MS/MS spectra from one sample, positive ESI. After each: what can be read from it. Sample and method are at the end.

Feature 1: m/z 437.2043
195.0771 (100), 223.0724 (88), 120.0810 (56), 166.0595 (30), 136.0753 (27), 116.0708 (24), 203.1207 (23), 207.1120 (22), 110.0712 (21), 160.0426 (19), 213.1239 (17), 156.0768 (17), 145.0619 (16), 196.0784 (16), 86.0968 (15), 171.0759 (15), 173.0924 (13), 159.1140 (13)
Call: Tentative composition C20H29N4O7+. (p = 0.65). Eluted at 3.1 min.
Peaks: m/z 86.0968 C5H12N+; m/z 110.0712 C5H8N3+; m/z 116.0708 C5H10NO2+; m/z 120.0810 C8H10N+; m/z 136.0753 C8H10NO+; m/z 156.0768 C6H10N3O2+; m/z 171.0759 C7H11N2O3+; m/z 173.0924 C7H13N2O3+; m/z 195.0771 C9H11N2O3+; m/z 207.1120 C11H15N2O2+; m/z 213.1239 C10H17N2O3+

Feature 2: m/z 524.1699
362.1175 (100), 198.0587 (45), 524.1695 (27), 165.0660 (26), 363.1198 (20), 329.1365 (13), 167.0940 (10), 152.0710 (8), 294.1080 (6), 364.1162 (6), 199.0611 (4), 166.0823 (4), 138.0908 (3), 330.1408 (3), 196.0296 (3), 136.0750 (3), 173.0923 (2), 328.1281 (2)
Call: Tentative composition C23H30N3O9S+. Another ion of the same compound would help confirm this. (p = 0.60). Eluted at 3.2 min.
Peaks: m/z 152.0710 C8H10NO2+; m/z 165.0660 C8H9N2O2+; m/z 167.0940 C9H13NO2+•; m/z 198.0587 C9H12NO2S+; m/z 294.1080 C13H16N3O5+; m/z 362.1175 C17H20N3O4S+; m/z 364.1162 C13H22N3O7S+; m/z 524.1695 C23H30N3O9S+ precursor

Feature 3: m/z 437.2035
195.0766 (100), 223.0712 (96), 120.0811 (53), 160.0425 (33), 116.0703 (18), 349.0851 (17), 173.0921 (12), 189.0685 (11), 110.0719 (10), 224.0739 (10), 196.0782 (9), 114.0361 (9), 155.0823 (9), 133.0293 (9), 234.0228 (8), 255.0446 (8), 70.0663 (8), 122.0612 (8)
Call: Ion C20H29N4O7+, likely [M+H]+ of C20H28N4O7; structure open. This scan alone may not settle the call. (p = 0.76). Eluted at 3.2 min.
Peaks: m/z 110.0719 C5H8N3+; m/z 116.0703 C5H10NO2+; m/z 120.0811 C8H10N+; m/z 133.0293 C8H5O2+; m/z 155.0823 C7H11N2O2+; m/z 173.0921 C7H13N2O3+; m/z 195.0766 C9H11N2O3+; m/z 223.0712 C10H11N2O4+

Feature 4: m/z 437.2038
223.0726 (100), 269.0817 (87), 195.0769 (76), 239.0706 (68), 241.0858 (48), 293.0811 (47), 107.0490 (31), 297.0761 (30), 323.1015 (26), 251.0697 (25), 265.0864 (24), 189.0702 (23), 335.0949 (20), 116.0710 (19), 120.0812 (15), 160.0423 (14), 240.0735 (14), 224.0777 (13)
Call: Reads as metal adduct ion. (p = 0.52). Eluted at 3.2 min.

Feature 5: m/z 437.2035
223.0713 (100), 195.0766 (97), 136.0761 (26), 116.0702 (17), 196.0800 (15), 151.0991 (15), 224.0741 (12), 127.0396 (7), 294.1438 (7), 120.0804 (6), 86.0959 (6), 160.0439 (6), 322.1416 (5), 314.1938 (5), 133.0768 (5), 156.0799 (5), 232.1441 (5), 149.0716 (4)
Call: Tentative composition C20H29N4O7+. (p = 0.58). Eluted at 3.3 min.
Peaks: m/z 86.0959 C5H12N+; m/z 116.0702 C5H10NO2+; m/z 120.0804 C8H10N+; m/z 127.0396 C6H7O3+; m/z 133.0768 C8H9N2+; m/z 136.0761 C8H10NO+; m/z 149.0716 C8H9N2O+; m/z 151.0991 C9H13NO+•; m/z 156.0799 C11H10N+; m/z 195.0766 C9H11N2O3+; m/z 223.0713 C10H11N2O4+; m/z 232.1441 C13H18N3O+; m/z 294.1438 C14H20N3O4+

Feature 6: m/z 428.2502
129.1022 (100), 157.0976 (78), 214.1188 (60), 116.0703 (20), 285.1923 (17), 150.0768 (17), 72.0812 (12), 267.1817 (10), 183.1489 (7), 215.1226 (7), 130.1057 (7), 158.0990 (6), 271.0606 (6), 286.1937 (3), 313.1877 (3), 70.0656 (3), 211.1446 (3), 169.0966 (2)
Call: Tentatively CC(C)C(NC(=O)CN)C(=O)NCC(=O)NC(C(=O)N1CCCC1C(=O)O)C(C)C or a related isomer (C19H33N5O6, [M+H]+). Class: Polypeptides. (p = 0.61). Eluted at 3.3 min.
Peaks: m/z 72.0812 C4H10N+; m/z 116.0703 C5H10NO2+; m/z 129.1022 C6H13N2O+; m/z 157.0976 C7H13N2O2+; m/z 183.1489 C10H19N2O+; m/z 214.1188 C9H16N3O3+; m/z 267.1817 C13H23N4O2+; m/z 285.1923 C13H25N4O3+
Ranked candidates for C19H33N5O6 [M+H]+: 0.61 CC(C)C(NC(=O)CN)C(=O)NCC(=O)NC(C(=O)N1CCCC1C(=O)O)C(C)C; 0.39 none of these

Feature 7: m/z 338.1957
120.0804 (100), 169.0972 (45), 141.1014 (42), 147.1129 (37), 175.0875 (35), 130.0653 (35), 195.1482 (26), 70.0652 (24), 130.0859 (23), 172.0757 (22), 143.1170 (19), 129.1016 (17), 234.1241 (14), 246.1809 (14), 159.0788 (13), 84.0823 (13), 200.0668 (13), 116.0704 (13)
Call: By mass alone: 147.1129 C6H15N2O2+, 130.0859 C6H12NO2+, 130.0653 C9H8N+, 120.0804 C8H10N+, 116.0704 C5H10NO2+, 70.0652 C4H8N+. Often a marker: 130.0653 (indole methylene), 120.0804 (phenylalanine immonium), 70.0652 (proline immonium); isomers are possible. No formula scored well. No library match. Eluted at 3.4 min.

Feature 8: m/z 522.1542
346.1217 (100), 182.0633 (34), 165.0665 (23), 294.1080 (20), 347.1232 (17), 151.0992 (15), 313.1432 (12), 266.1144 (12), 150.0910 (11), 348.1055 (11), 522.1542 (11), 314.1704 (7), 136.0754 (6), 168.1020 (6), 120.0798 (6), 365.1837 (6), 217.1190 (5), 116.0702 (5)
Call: Ion C23H28N3O9S+, likely [M+H]+ of C23H27N3O9S; structure open. (p = 0.74). Eluted at 3.4 min.
Peaks: m/z 116.0702 C5H10NO2+; m/z 136.0754 C8H10NO+; m/z 150.0910 C9H12NO+; m/z 151.0992 C9H13NO+•; m/z 165.0665 C8H9N2O2+; m/z 168.1020 C9H14NO2+; m/z 182.0633 C9H12NOS+; m/z 217.1190 C9H17N2O4+; m/z 266.1144 C12H16N3O4+; m/z 294.1080 C13H16N3O5+; m/z 346.1217 C17H20N3O3S+; m/z 348.1055 C21H18NO2S+; m/z 522.1542 C23H28N3O9S+ precursor

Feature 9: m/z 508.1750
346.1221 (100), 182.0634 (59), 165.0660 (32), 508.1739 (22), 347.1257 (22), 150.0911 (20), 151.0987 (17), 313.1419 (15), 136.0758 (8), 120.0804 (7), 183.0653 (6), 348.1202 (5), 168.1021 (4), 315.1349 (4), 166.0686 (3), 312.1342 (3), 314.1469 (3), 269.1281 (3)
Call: Tentative composition C23H30N3O8S+. (p = 0.63). Eluted at 3.4 min.
Peaks: m/z 120.0804 C8H10N+; m/z 136.0758 C8H10NO+; m/z 150.0911 C9H12NO+; m/z 151.0987 C9H13NO+•; m/z 165.0660 C8H9N2O2+; m/z 182.0634 C9H12NOS+; m/z 346.1221 C17H20N3O3S+; m/z 508.1739 C23H30N3O8S+ precursor
Ranked candidates for C23H29N3O8S [M+H]+: 0.11 COc1cc2[nH]c(SCc3ncc(C)c(OC)c3C)nc2cc1OC1OC(CO)C(O)C(O)C1O (in silico); 0.89 none of these

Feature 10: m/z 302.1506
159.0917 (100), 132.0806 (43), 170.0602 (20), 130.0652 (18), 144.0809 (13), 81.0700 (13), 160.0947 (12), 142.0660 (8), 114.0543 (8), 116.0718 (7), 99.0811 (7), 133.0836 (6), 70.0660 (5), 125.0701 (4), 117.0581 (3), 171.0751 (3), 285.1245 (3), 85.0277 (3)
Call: Likely trp-pro, NC(Cc1c[nH]c2ccccc12)C(=O)N1CCCC1C(=O)O or a close isomer (C16H19N3O3, [M+H]+). (p = 0.83). Eluted at 3.5 min.
Peaks: m/z 70.0660 C4H8N+; m/z 81.0700 C6H9+; m/z 99.0811 C6H11O+; m/z 114.0543 C5H8NO2+; m/z 130.0652 C9H8N+; m/z 132.0806 C9H10N+; m/z 142.0660 C10H8N+; m/z 144.0809 C10H10N+; m/z 159.0917 C10H11N2+; m/z 170.0602 C11H8NO+
Ranked candidates for C16H19N3O3 [M+H]+: 0.83 trp-pro, NC(Cc1c[nH]c2ccccc12)C(=O)N1CCCC1C(=O)O; 0.17 none of these

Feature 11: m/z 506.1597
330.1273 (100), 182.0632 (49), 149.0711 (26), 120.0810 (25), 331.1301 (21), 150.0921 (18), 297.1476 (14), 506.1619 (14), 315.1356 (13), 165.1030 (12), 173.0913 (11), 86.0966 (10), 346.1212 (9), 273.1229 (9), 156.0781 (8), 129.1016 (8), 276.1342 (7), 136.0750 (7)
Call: Ion C23H28N3O8S+, likely [M+H]+ of C23H27N3O8S; structure open. (p = 0.73). Eluted at 3.6 min.
Peaks: m/z 86.0966 C5H12N+; m/z 120.0810 C8H10N+; m/z 129.1016 C6H13N2O+; m/z 136.0750 C8H10NO+; m/z 149.0711 C8H9N2O+; m/z 150.0921 C9H12NO+; m/z 165.1030 C9H13N2O+; m/z 173.0913 C7H13N2O3+; m/z 182.0632 C9H12NOS+; m/z 273.1229 C15H17N2O3+; m/z 276.1342 C14H18N3O3+; m/z 330.1273 C17H20N3O2S+; m/z 346.1212 C17H20N3O3S+; m/z 506.1619 C23H28N3O8S+ precursor

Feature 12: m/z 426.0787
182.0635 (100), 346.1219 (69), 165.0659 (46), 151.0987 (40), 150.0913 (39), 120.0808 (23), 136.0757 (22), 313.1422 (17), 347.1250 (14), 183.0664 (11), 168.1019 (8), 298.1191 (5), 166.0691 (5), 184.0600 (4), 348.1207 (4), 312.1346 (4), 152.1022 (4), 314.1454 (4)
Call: Ion C17H20N3O6S2+, likely [M+H]+ of C17H19N3O6S2; structure open. (p = 0.75). Eluted at 3.6 min.
Peaks: m/z 120.0808 C8H10N+; m/z 136.0757 C8H10NO+; m/z 150.0913 C9H12NO+; m/z 151.0987 C9H13NO+•; m/z 165.0659 C8H9N2O2+; m/z 168.1019 C9H14NO2+; m/z 182.0635 C9H12NOS+; m/z 184.0600 C8H10NO4+; m/z 298.1191 C16H16N3O3+; m/z 313.1422 C17H19N3O3+•; m/z 346.1219 C17H20N3O3S+

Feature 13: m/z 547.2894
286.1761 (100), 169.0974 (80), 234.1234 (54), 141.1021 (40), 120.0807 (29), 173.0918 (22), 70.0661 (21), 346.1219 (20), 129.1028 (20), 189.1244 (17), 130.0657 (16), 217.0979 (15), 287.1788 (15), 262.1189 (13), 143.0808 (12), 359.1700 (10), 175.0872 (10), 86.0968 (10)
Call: Ion C26H39N6O7+, likely [M+H]+ of C26H38N6O7; structure open. (p = 0.89). Eluted at 3.8 min.
Peaks: m/z 70.0661 C4H8N+; m/z 86.0968 C5H12N+; m/z 120.0807 C8H10N+; m/z 129.1028 C6H13N2O+; m/z 130.0657 C9H8N+; m/z 141.1021 C7H13N2O+; m/z 143.0808 C6H11N2O2+; m/z 169.0974 C8H13N2O2+; m/z 173.0918 C7H13N2O3+; m/z 175.0872 C10H11N2O+; m/z 217.0979 C12H13N2O2+; m/z 234.1234 C12H16N3O2+; m/z 262.1189 C13H16N3O3+; m/z 286.1761 C13H24N3O4+; m/z 346.1219 C11H18N6O7+•; m/z 359.1700 C15H25N3O7+•
Ranked candidates for C26H38N6O7 [M+H]+: 0.17 CC(NC(=O)C1CCCN1C(=O)C(Cc1ccccc1)NC(=O)C(N)CC(N)=O)C(=O)NC(C(=O)O)C(C)C (in silico); 0.83 none of these

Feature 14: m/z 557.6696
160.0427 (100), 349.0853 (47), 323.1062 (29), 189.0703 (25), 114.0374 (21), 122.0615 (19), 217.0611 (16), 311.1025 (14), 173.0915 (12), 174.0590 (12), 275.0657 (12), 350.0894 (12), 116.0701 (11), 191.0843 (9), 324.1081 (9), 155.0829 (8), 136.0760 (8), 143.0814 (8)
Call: By mass alone: 173.0915 C7H13N2O3+, 143.0814 C6H11N2O2+, 136.0760 C8H10NO+, 116.0701 C5H10NO2+. No formula scored well. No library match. Eluted at 3.9 min.

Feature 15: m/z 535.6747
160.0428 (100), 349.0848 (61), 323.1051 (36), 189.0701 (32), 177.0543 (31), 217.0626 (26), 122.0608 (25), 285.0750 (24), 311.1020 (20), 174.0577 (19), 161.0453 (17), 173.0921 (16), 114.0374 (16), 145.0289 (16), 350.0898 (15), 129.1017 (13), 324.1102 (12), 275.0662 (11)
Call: By mass alone: 173.0921 C7H13N2O3+. No formula scored well. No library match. Eluted at 3.9 min.

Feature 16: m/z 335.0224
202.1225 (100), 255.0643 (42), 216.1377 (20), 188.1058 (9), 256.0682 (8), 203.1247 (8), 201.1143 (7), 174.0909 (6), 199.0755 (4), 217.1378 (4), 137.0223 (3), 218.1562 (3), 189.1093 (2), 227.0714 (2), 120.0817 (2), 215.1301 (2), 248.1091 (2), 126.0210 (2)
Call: The ion is C15H11O7S+. This scan alone may not settle the call. Some main peaks are unassigned, so the spectrum may be mixed. Eluted at 4.0 min.

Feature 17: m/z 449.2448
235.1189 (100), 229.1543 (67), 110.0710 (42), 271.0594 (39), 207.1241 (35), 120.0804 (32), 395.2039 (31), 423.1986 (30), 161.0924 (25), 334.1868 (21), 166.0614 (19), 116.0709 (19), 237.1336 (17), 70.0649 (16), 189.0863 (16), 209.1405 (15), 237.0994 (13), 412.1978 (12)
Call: Probably not a sample metabolite as such: magnesium adduct ion, MgC17H37N4O8+. (p = 0.81). Eluted at 4.1 min.

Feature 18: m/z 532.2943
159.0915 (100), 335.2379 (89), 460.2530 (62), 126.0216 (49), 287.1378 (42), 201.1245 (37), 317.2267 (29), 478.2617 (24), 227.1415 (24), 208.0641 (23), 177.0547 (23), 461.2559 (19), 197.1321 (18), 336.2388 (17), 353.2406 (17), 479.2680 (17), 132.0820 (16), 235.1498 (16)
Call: Ion C26H46NO8S+, likely [M+H]+ of C26H45NO8S; structure open. Eluted at 4.1 min.

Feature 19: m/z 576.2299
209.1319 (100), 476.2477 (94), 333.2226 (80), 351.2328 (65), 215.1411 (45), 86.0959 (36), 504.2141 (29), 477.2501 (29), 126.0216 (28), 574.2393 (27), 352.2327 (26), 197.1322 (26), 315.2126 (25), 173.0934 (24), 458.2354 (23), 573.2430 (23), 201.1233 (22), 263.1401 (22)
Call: Tentative composition C26H42NO9S2+. Eluted at 4.1 min.

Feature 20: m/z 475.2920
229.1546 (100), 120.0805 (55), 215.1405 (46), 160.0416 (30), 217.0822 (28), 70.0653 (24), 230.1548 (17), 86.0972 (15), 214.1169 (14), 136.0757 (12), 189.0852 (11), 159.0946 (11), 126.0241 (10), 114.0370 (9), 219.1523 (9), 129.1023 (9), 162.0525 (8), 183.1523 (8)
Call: Ion C25H39N4O5+, likely [M+H]+ of C25H38N4O5; structure open. (p = 0.89). Eluted at 4.2 min.
Peaks: m/z 70.0653 C4H8N+; m/z 86.0972 C5H12N+; m/z 120.0805 C8H10N+; m/z 129.1023 C6H13N2O+; m/z 136.0757 C8H10NO+; m/z 217.0822 C8H13N2O5+; m/z 229.1546 C11H21N2O3+; m/z 230.1548 C15H20NO+
Ranked candidates for C25H38N4O5 [M+H]+: 0.07 CCC(C)C(NC(=O)C1CCCN1C(=O)C(Cc1ccccc1)NC(=O)C(N)C(C)C)C(=O)O (in silico); 0.07 CCC(C)C(NC(=O)C1CCCN1C(=O)C(NC(=O)C(N)Cc1ccccc1)C(C)C)C(=O)O (in silico); 0.86 none of these

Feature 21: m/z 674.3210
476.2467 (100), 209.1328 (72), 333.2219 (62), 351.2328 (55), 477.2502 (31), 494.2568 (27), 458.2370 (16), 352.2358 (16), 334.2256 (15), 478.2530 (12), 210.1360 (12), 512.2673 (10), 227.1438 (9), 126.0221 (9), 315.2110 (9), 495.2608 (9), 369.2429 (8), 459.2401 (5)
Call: Tentative composition C32H52NO12S+. (p = 0.59). Eluted at 4.3 min.
Peaks: m/z 126.0221 C2H8NO3S+; m/z 209.1328 C16H17+; m/z 227.1438 C16H19O+; m/z 315.2110 C24H27+; m/z 333.2219 C24H29O+; m/z 351.2328 C24H31O2+; m/z 369.2429 C24H33O3+; m/z 458.2370 C22H36NO9+; m/z 476.2467 C26H38NO5S+; m/z 494.2568 C26H40NO6S+; m/z 512.2673 C26H42NO7S+
Ranked candidates for C32H51NO12S [M+H]+: 0.08 CC(CCC(=O)NCCS(=O)(=O)O)C1CCC2C3C(O)CC4=CC(=O)CCC4(C)C3CC(OC3OC(CO)C(O)C(O)C3O)C12C (in silico); 0.04 CC(CCC(=O)NCCS(=O)(=O)O)C1CCC2C3C(OC4OC(CO)C(O)C(O)C4O)CC4=CC(=O)CCC4(C)C3CC(O)C12C (in silico); 0.88 none of these

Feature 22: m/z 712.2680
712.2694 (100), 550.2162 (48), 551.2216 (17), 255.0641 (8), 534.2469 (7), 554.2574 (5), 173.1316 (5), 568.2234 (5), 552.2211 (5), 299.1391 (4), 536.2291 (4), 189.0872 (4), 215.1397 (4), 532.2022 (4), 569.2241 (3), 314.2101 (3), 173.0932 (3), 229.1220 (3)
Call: Precursor loses C6H10O5 to 550.2162. Tentative formulas, best first: C33H43N3NaO13+ 0.32. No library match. Eluted at 4.4 min.

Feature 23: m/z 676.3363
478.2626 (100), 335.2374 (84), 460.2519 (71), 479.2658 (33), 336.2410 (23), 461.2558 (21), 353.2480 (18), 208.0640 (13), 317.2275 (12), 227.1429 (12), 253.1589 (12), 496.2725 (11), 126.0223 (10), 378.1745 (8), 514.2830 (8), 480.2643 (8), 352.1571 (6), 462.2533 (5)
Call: Ion C32H54NO12S+, likely [M+H]+ of C32H53NO12S; structure open. (p = 0.83). Eluted at 4.6 min.
Peaks: m/z 126.0223 C2H8NO3S+; m/z 208.0640 C7H14NO4S+; m/z 227.1429 C16H19O+; m/z 253.1589 C18H21O+; m/z 317.2275 C24H29+; m/z 335.2374 C24H31O+; m/z 352.1571 C18H26NO4S+; m/z 353.2480 C24H33O2+; m/z 478.2626 C26H40NO5S+; m/z 496.2725 C26H42NO6S+; m/z 514.2830 C26H44NO7S+

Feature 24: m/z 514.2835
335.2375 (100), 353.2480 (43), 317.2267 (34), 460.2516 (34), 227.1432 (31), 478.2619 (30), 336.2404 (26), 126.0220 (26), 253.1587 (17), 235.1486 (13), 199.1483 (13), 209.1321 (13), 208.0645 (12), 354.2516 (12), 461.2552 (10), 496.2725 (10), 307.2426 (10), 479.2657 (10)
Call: Likely 7-oxo-taurodeoxycholate, CC(CCC(=O)NCCS(=O)(=O)O)C1CCC2C3C(=O)CC4CC(O)CCC4(C)C3CC(O)C12C (C26H43NO7S, [M+H]+). Class: Steroids and steroid derivatives. (p = 0.70). Eluted at 4.6 min.
Peaks: m/z 126.0220 C2H8NO3S+; m/z 199.1483 C15H19+; m/z 208.0645 C7H14NO4S+ (*C(C)CCC(=O)NCCS(=O)(=O)O); m/z 209.1321 C16H17+; m/z 227.1432 C16H19O+; m/z 235.1486 C18H19+; m/z 253.1587 C18H21O+; m/z 307.2426 C23H31+; m/z 317.2267 C24H29+; m/z 335.2375 C24H31O+; m/z 353.2480 C24H33O2+; m/z 460.2516 C26H38NO4S+; m/z 478.2619 C26H40NO5S+; m/z 496.2725 C26H42NO6S+
Ranked candidates for C26H43NO7S [M+H]+: 0.70 7-oxo-taurodeoxycholate, CC(CCC(=O)NCCS(=O)(=O)O)C1CCC2C3C(=O)CC4CC(O)CCC4(C)C3CC(O)C12C; 0.30 none of these

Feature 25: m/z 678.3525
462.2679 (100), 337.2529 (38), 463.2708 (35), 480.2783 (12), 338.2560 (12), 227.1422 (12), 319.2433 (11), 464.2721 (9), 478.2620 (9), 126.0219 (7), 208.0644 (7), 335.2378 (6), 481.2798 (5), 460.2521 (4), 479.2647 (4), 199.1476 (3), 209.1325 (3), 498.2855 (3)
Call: Ion C32H56NO12S+, likely [M+H]+ of C32H55NO12S; structure open. Eluted at 4.7 min.

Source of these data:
Source: Acinonyx jubatus
Mass spectrometer: maXis
Study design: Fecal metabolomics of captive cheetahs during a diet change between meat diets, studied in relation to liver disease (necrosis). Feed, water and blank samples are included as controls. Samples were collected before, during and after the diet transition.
Health: healthy
Method: C18 positive ESI maXis
Material: feces
Treatment: original diet (Special Beef)
Data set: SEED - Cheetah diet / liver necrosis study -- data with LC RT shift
